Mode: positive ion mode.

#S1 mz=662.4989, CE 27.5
m/z 55.0551|358 C4H7+,67.0551|875 C5H7+,79.0550|845 C6H7+,81.0706|999 C6H9+,87.0447|726 C4H7O2+,91.0549|738 C7H7+,93.0705|779 C7H9+,95.0861|655 C7H11+,105.0704|773 C8H9+,107.0862|460 C8H11+,119.0857|606 C9H11+,121.1014|416 C9H13+,131.0858|440 C10H11+,133.1014|461 C10H13+,145.1013|340 C11H13+,147.1175|306 C11H15+,259.2053|315 C18H27O+,333.2439|507 C21H33O3+
Best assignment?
Tentative composition C39H68NO7+.

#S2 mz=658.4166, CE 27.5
m/z 55.0551|149 C4H7+,57.0344|135 C3H5O+,67.0551|999 C5H7+,79.0550|364 C6H7+,81.0706|367 C6H9+,91.0549|196 C7H7+,93.0705|403 C7H9+,95.0862|262 C7H11+,107.0860|154 C8H11+,109.1016|732 C8H13+,121.1014|184 C9H13+,135.1170|151 C10H15+,173.1179|194 C9H17O3+,215.1797|207 C16H23+,229.1437|902 C12H21O4+,233.1902|203 C16H25O+,307.2269|753 C19H31O3+,461.3267|559 C28H45O5+
Annotation?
C34H60NO11+; most likely C34H56O11 as [M+NH4]+. No structure assigned.

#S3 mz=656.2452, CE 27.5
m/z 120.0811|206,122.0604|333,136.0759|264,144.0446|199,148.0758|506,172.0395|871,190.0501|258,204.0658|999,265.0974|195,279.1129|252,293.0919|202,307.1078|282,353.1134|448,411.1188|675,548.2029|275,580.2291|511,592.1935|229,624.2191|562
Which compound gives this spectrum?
Ranked ion formulas (unconfirmed): C32H38N3O12+, score 0.14. Precursor loses CH4O to 624.2191. Low-mass fragments fit 136.0759 C8H10NO+, 122.0604 C7H8NO+, 120.0811 C8H10N+. Often a marker: 136.0759 (tyrosine immonium), 120.0811 (phenylalanine immonium); isomers are possible.

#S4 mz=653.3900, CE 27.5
m/z 93.0705|144 C7H9+,105.0704|136 C8H9+,107.0861|199 C8H11+,117.0340|212 C8H5O+,119.0859|135 C9H11+,121.0652|321 C8H9O+,145.0286|592 C9H5O2+,146.0320|194,177.0549|999 C10H9O3+,178.0582|396,199.1118|196 C14H15O+,314.1387|313,315.1424|339,351.1236|129 C21H19O5+,419.2947|180,437.3060|394,455.3159|405 C29H43O4+,622.2040|176
What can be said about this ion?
C35H57O11+; most likely C35H56O11 as [M+H]+. No structure assigned.

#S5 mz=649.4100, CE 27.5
m/z 81.0706|108 C6H9+,95.0861|180 C7H11+,105.0704|103 C8H9+,107.0860|136 C8H11+,117.0339|186 C8H5O+,119.0859|202 C9H11+,121.1014|111 C9H13+,133.1014|130 C10H13+,145.0285|478 C9H5O2+,147.1169|114 C11H15+,175.1484|102 C13H19+,177.0548|999 C10H9O3+,189.1640|187 C14H21+,195.0654|338 C10H11O4+,201.1639|146 C15H21+,203.1796|218 C15H23+,215.1796|144 C16H23+,437.3418|201 C30H45O2+
What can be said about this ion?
Tentatively Eucalyptolic acid, COc1cc(C=CC(=O)OC2C(O)CC3(C)C(CCC4(C)C3CC=C3C5CC(C)(C)CCC5(C(=O)O)CCC34C)C2(C)C)ccc1O or a related isomer (C40H56O7, [M+H]+). Class: Prenol lipids.

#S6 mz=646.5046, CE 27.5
m/z 67.0551|999 C5H7+,79.0550|793 C6H7+,81.0706|897 C6H9+,91.0549|950 C7H7+,93.0705|880 C7H9+,95.0862|857 C7H11+,105.0704|927 C8H9+,107.0859|493 C8H11+,119.0858|613 C9H11+,121.1013|429 C9H13+,131.0857|422 C10H11+,133.1011|820 C10H13+,145.1013|356 C11H13+,147.1167|404 C11H15+,241.1956|389 C18H25+,259.2053|686 C18H27O+,333.2415|539,335.2596|747 C21H35O3+
Best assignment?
Tentative composition C39H68NO6+.

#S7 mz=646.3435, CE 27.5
m/z 69.0344|46 C4H5O+,69.0707|53 C5H9+,81.0343|48 C5H5O+,81.0706|49 C6H9+,86.0608|156 C4H8NO+,98.0970|80 C6H12N+,116.1074|400 C6H14NO+,127.0393|59 C6H7O3+,214.1803|83 C12H24NO2+,282.2066|188 C16H28NO3+,300.2170|999 C16H30NO4+,398.2905|180 C22H40NO5+,548.2703|162 C25H42NO12+ loss of C6H10O
What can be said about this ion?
Tentative composition C31H52NO13+.

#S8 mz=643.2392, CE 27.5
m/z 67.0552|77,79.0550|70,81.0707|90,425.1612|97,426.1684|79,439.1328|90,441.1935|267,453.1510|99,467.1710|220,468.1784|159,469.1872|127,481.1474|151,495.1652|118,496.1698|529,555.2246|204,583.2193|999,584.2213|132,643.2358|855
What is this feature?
Precursor loses C2H4O2 to 583.2193.

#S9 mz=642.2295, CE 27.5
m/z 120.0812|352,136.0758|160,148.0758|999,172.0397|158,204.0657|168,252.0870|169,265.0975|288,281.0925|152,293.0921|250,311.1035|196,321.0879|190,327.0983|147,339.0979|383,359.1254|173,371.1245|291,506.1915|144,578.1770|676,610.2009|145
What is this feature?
Ranked ion formulas (unconfirmed): C31H36N3O12+, score 0.12. Low-mass fragments fit 136.0758 C8H10NO+, 120.0812 C8H10N+. Often a marker: 136.0758 (tyrosine immonium), 120.0812 (phenylalanine immonium); isomers are possible.

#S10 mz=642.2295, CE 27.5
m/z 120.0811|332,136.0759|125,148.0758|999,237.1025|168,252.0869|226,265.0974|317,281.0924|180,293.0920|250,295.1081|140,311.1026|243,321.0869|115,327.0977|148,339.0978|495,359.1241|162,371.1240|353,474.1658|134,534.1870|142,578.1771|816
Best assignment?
Ranked ion formulas (unconfirmed): C31H36N3O12+, score 0.15. Low-mass fragments fit 136.0759 C8H10NO+, 120.0811 C8H10N+. Often a marker: 120.0811 (phenylalanine immonium); isomers are possible.

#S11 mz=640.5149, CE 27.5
m/z 55.0551|263 C4H7+,57.0708|269 C4H9+,67.0551|315 C5H7+,71.0864|208 C5H11+,79.0551|271 C6H7+,81.0706|355 C6H9+,91.0548|225 C7H7+,93.0704|235 C7H9+,95.0860|251 C7H11+,97.1017|280 C7H13+,105.0702|235 C8H9+,107.0860|297 C8H11+,125.0966|260 C8H13O+,227.1280|999 C12H19O4+,275.2006|408 C18H27O2+,313.2742|667 C19H37O3+,349.2378|426 C21H33O4+,587.4691|379 C37H63O5+ loss of 2 H2O + NH3
Identity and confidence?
Tentative composition C37H70NO7+.

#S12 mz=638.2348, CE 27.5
m/z 120.0811|175 C8H10N+,148.0757|266 C9H10NO+,237.1024|133 C15H13N2O+,249.1025|102 C16H13N2O+,265.0976|147 C16H13N2O2+,279.1122|176,283.1078|116 C16H15N2O3+,289.0975|99 C18H13N2O2+,327.1347|121 C18H19N2O4+,335.1026|105 C19H15N2O4+,339.1342|576 C19H19N2O4+,355.1288|135 C19H19N2O5+,367.1292|203 C20H19N2O5+,552.2349|110 C29H34N3O8+ loss of C3H2O3,562.2184|349 C30H32N3O8+ loss of C2H4O3,594.2448|999 C31H36N3O9+ loss of CO2,606.2093|105 C31H32N3O10+ loss of CH4O,638.2347|728 C32H36N3O11+ precursor
What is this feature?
Tentative composition C32H36N3O11+.

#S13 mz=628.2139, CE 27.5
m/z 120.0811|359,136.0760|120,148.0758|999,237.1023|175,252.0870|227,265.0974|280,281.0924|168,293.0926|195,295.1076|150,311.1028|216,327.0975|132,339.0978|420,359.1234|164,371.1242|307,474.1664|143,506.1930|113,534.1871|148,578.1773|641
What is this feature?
Ranked ion formulas (unconfirmed): C30H34N3O12+, score 0.47. Low-mass fragments fit 136.0760 C8H10NO+, 120.0811 C8H10N+. Often a marker: 120.0811 (phenylalanine immonium); isomers are possible.

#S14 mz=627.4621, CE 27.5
m/z 55.0551|426 C4H7+,67.0551|999 C5H7+,79.0549|792 C6H7+,81.0706|992 C6H9+,91.0548|678 C7H7+,93.0705|907 C7H9+,95.0861|715 C7H11+,105.0703|554 C8H9+,107.0860|498 C8H11+,119.0858|550 C9H11+,121.1017|348 C9H13+,131.0857|444 C10H11+,133.1014|416 C10H13+,145.1013|386 C11H13+,159.1171|335 C12H15+,275.2007|501 C18H27O2+,609.4515|543 C39H61O5+ loss of H2O,627.4622|682 C39H63O6+ precursor
Identity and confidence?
Tentative composition C39H63O6+.

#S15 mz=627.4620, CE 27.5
m/z 67.0551|790 C5H7+,79.0550|734 C6H7+,81.0706|999 C6H9+,91.0549|737 C7H7+,93.0705|829 C7H9+,95.0861|663 C7H11+,105.0704|682 C8H9+,107.0861|546 C8H11+,109.1017|300 C8H13+,119.0859|561 C9H11+,121.1014|391 C9H13+,131.0858|365 C10H11+,133.1013|387 C10H13+,147.1169|310 C11H15+,259.2059|342 C18H27O+,333.2427|325 C21H33O3+,609.4520|460 C39H61O5+ loss of H2O,627.4611|474 C39H63O6+ precursor
Which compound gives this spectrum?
Tentative composition C39H63O6+.

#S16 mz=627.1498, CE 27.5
m/z 89.0392|110 C7H5+,117.0339|103 C8H5O+,123.0444|121 C7H7O2+,135.0443|254 C8H7O2+,145.0286|158 C9H5O2+,147.0442|111 C9H7O2+,160.0523|118 C10H8O2+•,161.0600|355 C10H9O2+,163.0392|999 C9H7O3+,205.0494|137 C11H9O4+,255.0653|222 C15H11O4+,267.0656|153 C16H11O4+,268.0732|428 C16H12O4+•,269.0817|98 C16H13O4+,295.0602|187 C17H11O5+,313.0712|152 C17H13O6+,429.0975|144 C25H17O7+,447.1090|140 C25H19O8+
Which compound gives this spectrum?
Tentative composition C34H27O12+.

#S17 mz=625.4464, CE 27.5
m/z 55.0551|358 C4H7+,67.0551|665 C5H7+,69.0707|372 C5H9+,79.0549|501 C6H7+,81.0706|671 C6H9+,91.0549|495 C7H7+,93.0704|430 C7H9+,95.0861|461 C7H11+,105.0704|500 C8H9+,107.0860|362 C8H11+,119.0859|400 C9H11+,131.0857|364 C10H11+,133.1013|287 C10H13+,143.0858|282 C11H11+,145.1012|300 C11H13+,157.1014|261 C12H13+,607.4363|496 C39H59O5+ loss of H2O,625.4466|999 C39H61O6+ precursor
What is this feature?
Tentative composition C39H61O6+.

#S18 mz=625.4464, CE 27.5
m/z 55.0551|287 C4H7+,67.0551|537 C5H7+,69.0707|311 C5H9+,79.0550|410 C6H7+,81.0706|570 C6H9+,91.0549|408 C7H7+,93.0706|424 C7H9+,95.0862|405 C7H11+,105.0704|369 C8H9+,107.0861|261 C8H11+,119.0859|321 C9H11+,131.0857|306 C10H11+,133.1015|237 C10H13+,143.0858|241 C11H11+,145.1014|246 C11H13+,183.1171|213 C14H15+,607.4351|460,625.4468|999 C39H61O6+ precursor
What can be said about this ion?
Tentative composition C39H61O6+.

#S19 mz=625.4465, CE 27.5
m/z 55.0552|355 C4H7+,67.0551|805 C5H7+,69.0708|361 C5H9+,79.0550|584 C6H7+,81.0706|671 C6H9+,91.0549|550 C7H7+,93.0705|562 C7H9+,95.0861|613 C7H11+,105.0704|527 C8H9+,107.0860|377 C8H11+,119.0859|360 C9H11+,131.0858|427 C10H11+,143.0857|324 C11H11+,145.1013|359 C11H13+,157.1015|342 C12H13+,169.1012|320 C13H13+,607.4371|644 C39H59O5+ loss of H2O,625.4469|999 C39H61O6+ precursor
What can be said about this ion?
Tentative composition C39H61O6+.

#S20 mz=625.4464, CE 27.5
m/z 55.0187|381 C3H3O+,67.0551|745 C5H7+,69.0707|779 C5H9+,79.0549|608 C6H7+,81.0706|725 C6H9+,91.0548|732 C7H7+,93.0705|582 C7H9+,95.0861|522 C7H11+,97.0653|491 C6H9O+,105.0703|778 C8H9+,119.0858|522 C9H11+,131.0857|512 C10H11+,133.1013|427 C10H13+,145.1013|420 C11H13+,159.1170|336 C12H15+,275.2008|474 C18H27O2+,607.4354|660 C39H59O5+ loss of H2O,625.4467|999 C39H61O6+ precursor
What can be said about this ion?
Tentative composition C39H61O6+.

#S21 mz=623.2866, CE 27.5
m/z 271.0611|23 C15H11O5+,419.2294|30 C21H31N4O5+,431.1800|35 C34H23+,433.2023|63,445.1990|49,446.2117|28 C31H28NO2+,447.2215|44 C31H29NO2+•,458.2103|63,459.2180|64,460.2276|45 C32H30NO2+,463.2128|23,477.2297|27 C30H29N4O2+,518.2289|40 C29H32N3O6+,533.2557|81 C33H33N4O3+ loss of C3H6O3,545.2563|33 C34H33N4O3+ loss of C2H6O3,563.2662|51 C34H35N4O4+ loss of C2H4O2,605.2762|119 C36H37N4O5+ loss of H2O,623.2868|999 C36H39N4O6+ precursor
What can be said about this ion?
Tentative composition C36H39N4O6+.

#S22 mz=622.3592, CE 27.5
m/z 105.0704|736 C8H9+,107.0860|579 C8H11+,119.0859|911 C9H11+,131.0857|620 C10H11+,133.1014|450 C10H13+,145.1013|999 C11H13+,147.1170|419 C11H15+,157.1014|636 C12H13+,159.1170|733 C12H15+,171.1170|470 C13H15+,173.1328|817 C13H17+,183.1171|460 C14H15+,185.1328|559 C14H17+,187.1485|781 C14H19+,197.1328|508 C15H17+,199.1484|539 C15H19+,205.1589|798 C14H21O+,465.3008|500 C30H41O4+
Which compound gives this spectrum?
C33H52NO10+; most likely C33H48O10 as [M+NH4]+. No structure assigned.

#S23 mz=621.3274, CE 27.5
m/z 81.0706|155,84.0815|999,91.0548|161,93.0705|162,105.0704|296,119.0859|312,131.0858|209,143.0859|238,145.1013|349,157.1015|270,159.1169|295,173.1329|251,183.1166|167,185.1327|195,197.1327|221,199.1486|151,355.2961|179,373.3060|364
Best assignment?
Low-mass fragments fit 173.1329 C13H17+, 159.1169 C12H15+, 157.1015 C12H13+, 145.1013 C11H13+, 143.0859 C11H11+, 131.0858 C10H11+, 119.0859 C9H11+, 105.0704 C8H9+, 93.0705 C7H9+, 91.0548 C7H7+, 84.0815 C5H10N+. Often a marker: 91.0548 (benzyl or tropylium), 84.0815 (lysine or pipecolate immonium); isomers are possible.

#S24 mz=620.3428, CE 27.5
m/z 93.0705|406 C7H9+,105.0703|662 C8H9+,107.0861|423 C8H11+,119.0858|893 C9H11+,131.0858|501 C10H11+,133.1014|441 C10H13+,145.1013|999 C11H13+,157.1013|576 C12H13+,159.1170|813 C12H15+,173.1326|751 C13H17+,183.1168|554 C14H15+,185.1326|549 C14H17+,187.1482|590 C14H19+,189.1275|464 C13H17O+,197.1329|480 C15H17+,435.2896|493 C29H39O3+,453.3000|441 C29H41O4+,499.3054|638 C30H43O6+
Identity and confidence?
Tentative composition C33H50NO10+.

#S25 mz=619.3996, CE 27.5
m/z 81.0706|134 C6H9+,91.0548|162 C7H7+,95.0861|236 C7H11+,105.0704|140 C8H9+,107.0860|178 C8H11+,119.0494|234 C8H7O+,119.0859|254 C9H11+,121.1016|177 C9H13+,133.1014|169 C10H13+,147.0442|999 C9H7O2+,147.1168|143 C11H15+,165.0548|276 C9H9O3+,175.1484|133 C13H19+,189.1639|221 C14H21+,201.1641|219 C15H21+,203.1797|268 C15H23+,215.1795|183 C16H23+,437.3416|285 C30H45O2+
Identity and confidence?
Tentatively 3-O-cis-Coumaroylmaslinic acid, CC1(C)CCC2(C(=O)O)CCC3(C)C(=CCC4C5(C)CC(O)C(OC(=O)C=Cc6ccc(O)cc6)C(C)(C)C5CCC43C)C2C1 or a related isomer (C39H54O6, [M+H]+). Class: Prenol lipids.
Ranked candidates for C39H54O6 [M+H]+: 17% 3-O-cis-Coumaroylmaslinic acid, CC1(C)CCC2(C(=O)O)CCC3(C)C(=CCC4C5(C)CC(O)C(OC(=O)C=Cc6ccc(O)cc6)C(C)(C)C5CCC43C)C2C1; 9% CC1CCC2(C(=O)O)CCC3(C)C(=CCC4C5(C)CC(O)C(OC(=O)C=Cc6ccc(O)cc6)C(C)(C)C5CCC43C)C2C1C; 74% other

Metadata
Source given for the study: Perilla frutescens
MS platform: Q Exactive
Title: Reference metabolome of Perilla frutescens, several tissues, redundant spectra removed
